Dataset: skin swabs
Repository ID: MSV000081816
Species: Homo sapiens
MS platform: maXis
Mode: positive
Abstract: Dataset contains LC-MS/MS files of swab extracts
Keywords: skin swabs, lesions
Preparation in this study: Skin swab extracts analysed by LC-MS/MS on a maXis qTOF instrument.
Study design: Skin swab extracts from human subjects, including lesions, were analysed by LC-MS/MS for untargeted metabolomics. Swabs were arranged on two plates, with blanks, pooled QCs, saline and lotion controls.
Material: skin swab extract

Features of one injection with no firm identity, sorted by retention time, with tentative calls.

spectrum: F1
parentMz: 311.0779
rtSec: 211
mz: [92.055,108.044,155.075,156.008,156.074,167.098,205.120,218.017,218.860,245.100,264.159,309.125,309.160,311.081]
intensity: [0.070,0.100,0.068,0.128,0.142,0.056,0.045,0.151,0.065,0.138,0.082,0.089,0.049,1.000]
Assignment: [M+H]+ of C12H14N4O4S: Sulfadimethoxine, COc1cc(NS(=O)(=O)c2ccc(N)cc2)nc(OC)n1, or an isomer much like it.

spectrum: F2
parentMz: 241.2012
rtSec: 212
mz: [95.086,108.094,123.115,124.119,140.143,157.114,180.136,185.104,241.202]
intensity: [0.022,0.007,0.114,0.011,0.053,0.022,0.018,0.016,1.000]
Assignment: Small ions: 140.143 C9H18N+, 95.086 C7H11+. Ranked ion formulas (unconfirmed): C12H25N4O+ 0.37. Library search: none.

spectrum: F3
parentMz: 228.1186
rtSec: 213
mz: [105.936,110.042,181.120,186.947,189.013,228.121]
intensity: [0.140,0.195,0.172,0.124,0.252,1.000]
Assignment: Best ion formula, uncertain: C9H19NNaO4+. This ion alone may not settle the call.

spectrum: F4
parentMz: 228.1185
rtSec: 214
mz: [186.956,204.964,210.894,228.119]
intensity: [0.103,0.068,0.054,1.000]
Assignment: Best ion formula, uncertain: C9H19NNaO4+. This ion alone may not settle the call.

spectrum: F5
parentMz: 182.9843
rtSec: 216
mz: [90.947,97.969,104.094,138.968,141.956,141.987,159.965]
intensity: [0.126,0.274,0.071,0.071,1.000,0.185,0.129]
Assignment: Reads as iron adduct ion (FeC5H7N2O2+).

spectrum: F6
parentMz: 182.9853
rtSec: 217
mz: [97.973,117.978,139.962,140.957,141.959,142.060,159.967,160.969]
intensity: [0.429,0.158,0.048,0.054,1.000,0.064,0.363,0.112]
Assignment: Reads as iron adduct ion (FeC5H7N2O2+).

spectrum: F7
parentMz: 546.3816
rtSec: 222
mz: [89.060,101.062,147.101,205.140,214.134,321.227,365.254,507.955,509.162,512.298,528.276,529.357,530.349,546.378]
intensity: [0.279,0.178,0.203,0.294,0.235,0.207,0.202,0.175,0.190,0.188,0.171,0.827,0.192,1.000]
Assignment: Losses from the precursor: NH3 to 529.357. Small ions: 89.060 C4H9O2+. Often a marker: 89.060 (polyethylene glycol unit); isomers are possible. Formula: undetermined. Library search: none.

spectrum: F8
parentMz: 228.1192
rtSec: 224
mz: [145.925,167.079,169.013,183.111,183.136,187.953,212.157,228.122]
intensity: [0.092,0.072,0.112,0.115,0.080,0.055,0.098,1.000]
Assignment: Composition C9H19NNaO4+; not identified further. This ion alone may not settle the call.
